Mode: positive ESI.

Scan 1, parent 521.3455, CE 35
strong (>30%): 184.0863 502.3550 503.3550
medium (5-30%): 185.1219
Ion formula probably C26H51NO7P+. The selected precursor is its M+1 isotope peak. tR 2378 s.

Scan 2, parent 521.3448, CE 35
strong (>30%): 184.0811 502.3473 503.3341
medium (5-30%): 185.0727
Ion formula probably C26H51NO7P+. The selected precursor is its M+1 isotope peak. tR 2379 s.

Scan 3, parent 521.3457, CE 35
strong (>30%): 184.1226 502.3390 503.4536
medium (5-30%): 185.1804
Ion formula probably C26H51NO7P+. The selected precursor is its M+1 isotope peak. tR 2382 s.

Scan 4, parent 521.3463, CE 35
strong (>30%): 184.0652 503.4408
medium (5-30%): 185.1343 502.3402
Ion formula probably C26H51NO7P+. The selected precursor is its M+1 isotope peak. tR 2384 s.

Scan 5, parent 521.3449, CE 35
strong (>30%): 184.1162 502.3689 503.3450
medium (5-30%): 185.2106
Ion formula probably C26H51NO7P+. The selected precursor is its M+1 isotope peak. tR 2385 s.

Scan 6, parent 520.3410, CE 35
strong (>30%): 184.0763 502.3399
Ion formula probably C26H51NO7P+. A better scan would help confirm this. Some main peaks are unassigned, so the spectrum may be mixed. tR 2387 s.

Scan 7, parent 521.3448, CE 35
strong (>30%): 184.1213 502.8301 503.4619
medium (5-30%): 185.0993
Ion formula probably C26H51NO7P+. The selected precursor is its M+1 isotope peak. tR 2389 s.

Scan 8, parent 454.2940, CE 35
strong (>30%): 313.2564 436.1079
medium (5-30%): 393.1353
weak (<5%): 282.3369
Ion formula probably C21H45NO7P+. A better scan would help confirm this. Some main peaks are unassigned, so the spectrum may be mixed. tR 2390 s.

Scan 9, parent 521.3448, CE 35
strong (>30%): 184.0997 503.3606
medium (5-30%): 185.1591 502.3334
Ion formula probably C26H51NO7P+. The selected precursor is its M+1 isotope peak. tR 2391 s.

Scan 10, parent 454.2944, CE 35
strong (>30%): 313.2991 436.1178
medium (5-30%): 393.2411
Ion formula probably C21H45NO7P+. A better scan would help confirm this. Some main peaks are unassigned, so the spectrum may be mixed. tR 2392 s.

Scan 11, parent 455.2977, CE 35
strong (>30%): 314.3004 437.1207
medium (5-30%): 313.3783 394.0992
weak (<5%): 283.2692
Ion formula probably C21H45NO7P+. The selected precursor is its M+1 isotope peak. tR 2393 s.

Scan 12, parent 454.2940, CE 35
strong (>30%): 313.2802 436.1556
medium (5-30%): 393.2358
Ion formula probably C21H45NO7P+. Some main peaks are unassigned, so the spectrum may be mixed. tR 2394 s.

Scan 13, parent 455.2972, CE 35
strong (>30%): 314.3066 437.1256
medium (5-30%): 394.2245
Ion formula probably C21H45NO7P+. The selected precursor is its M+1 isotope peak. tR 2394 s.

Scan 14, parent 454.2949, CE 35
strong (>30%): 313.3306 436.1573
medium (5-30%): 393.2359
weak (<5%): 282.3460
Ion formula probably C21H45NO7P+. A better scan would help confirm this. Some main peaks are unassigned, so the spectrum may be mixed. tR 2395 s.

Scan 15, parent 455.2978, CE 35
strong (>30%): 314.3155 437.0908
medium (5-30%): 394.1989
Ion formula probably C21H45NO7P+. The selected precursor is its M+1 isotope peak. tR 2396 s.

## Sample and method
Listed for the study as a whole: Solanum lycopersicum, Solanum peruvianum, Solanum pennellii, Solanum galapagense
Instrument: LTQ-FT (Thermo Fisher Scientific)
Run details: tissue: fruit; cultivar: LA1408; organism: Solanum galapagense
Title: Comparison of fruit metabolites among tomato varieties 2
